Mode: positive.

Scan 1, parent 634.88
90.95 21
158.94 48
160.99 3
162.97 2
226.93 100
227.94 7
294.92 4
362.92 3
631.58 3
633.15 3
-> Likely inorganic or metal-containing ion. This scan alone may not settle the call. Estimated probability 0.73. Retention 655 s.

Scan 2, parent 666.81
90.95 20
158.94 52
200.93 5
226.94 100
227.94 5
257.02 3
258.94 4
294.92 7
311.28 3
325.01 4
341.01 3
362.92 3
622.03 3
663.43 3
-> Likely inorganic or metal-containing ion. This scan alone may not settle the call. Estimated probability 0.60. Retention 656 s.

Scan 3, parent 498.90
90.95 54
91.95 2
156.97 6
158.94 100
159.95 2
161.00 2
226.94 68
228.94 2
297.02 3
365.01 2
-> Likely inorganic or metal-containing ion. This scan alone may not settle the call. Estimated probability 0.56. Retention 665 s.

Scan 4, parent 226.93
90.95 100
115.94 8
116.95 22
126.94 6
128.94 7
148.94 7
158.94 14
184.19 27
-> Likely inorganic or metal-containing ion. This scan alone may not settle the call. Estimated probability 0.67. Retention 675 s.

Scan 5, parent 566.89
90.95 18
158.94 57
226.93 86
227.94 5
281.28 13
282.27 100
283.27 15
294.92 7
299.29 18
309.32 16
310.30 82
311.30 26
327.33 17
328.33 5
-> Likely inorganic or metal-containing ion. This scan alone may not settle the call. Estimated probability 0.63. Retention 680 s.

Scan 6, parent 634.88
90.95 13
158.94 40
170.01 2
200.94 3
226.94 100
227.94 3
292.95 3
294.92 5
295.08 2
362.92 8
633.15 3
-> Likely inorganic or metal-containing ion. This scan alone may not settle the call. Estimated probability 0.70. Retention 688 s.

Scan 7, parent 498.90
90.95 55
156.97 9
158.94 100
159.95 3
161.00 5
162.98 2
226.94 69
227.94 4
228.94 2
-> Likely inorganic or metal-containing ion. This scan alone may not settle the call. Estimated probability 0.62. Retention 697 s.

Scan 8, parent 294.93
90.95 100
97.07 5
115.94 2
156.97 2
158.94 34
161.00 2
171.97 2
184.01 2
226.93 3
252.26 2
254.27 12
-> Likely inorganic or metal-containing ion. This scan alone may not settle the call. Estimated probability 0.65. Retention 700 s.

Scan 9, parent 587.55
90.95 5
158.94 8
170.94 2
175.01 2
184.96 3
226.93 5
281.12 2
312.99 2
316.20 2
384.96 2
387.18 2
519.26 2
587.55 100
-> Likely inorganic or metal-containing ion. This scan alone may not settle the call. Estimated probability 0.76. Retention 717 s.

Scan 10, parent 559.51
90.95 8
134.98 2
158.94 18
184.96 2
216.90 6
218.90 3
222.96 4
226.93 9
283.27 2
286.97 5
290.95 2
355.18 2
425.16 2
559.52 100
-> Likely inorganic or metal-containing ion. This scan alone may not settle the call. Estimated probability 0.54. Retention 721 s.

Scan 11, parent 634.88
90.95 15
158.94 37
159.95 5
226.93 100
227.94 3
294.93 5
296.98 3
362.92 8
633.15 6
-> Likely inorganic or metal-containing ion. This scan alone may not settle the call. Estimated probability 0.72. Retention 723 s.

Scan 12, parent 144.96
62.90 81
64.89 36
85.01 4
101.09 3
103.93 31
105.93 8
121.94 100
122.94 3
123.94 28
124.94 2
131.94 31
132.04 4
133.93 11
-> Likely inorganic or metal-containing ion. This scan alone may not settle the call. Estimated probability 0.59. Retention 732 s.

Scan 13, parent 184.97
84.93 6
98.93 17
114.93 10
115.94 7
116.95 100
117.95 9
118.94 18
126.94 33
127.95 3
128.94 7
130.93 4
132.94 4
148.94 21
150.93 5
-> Likely inorganic or metal-containing ion. This scan alone may not settle the call. Estimated probability 0.75. Retention 739 s.

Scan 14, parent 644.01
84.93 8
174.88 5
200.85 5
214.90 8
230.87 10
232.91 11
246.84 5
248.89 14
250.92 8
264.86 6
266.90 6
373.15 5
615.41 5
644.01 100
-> Likely inorganic or metal-containing ion. This scan alone may not settle the call. Estimated probability 0.78. Retention 747 s.

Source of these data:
Source given for the study: Rivulariaceae
Mass spectrometer: maXis
This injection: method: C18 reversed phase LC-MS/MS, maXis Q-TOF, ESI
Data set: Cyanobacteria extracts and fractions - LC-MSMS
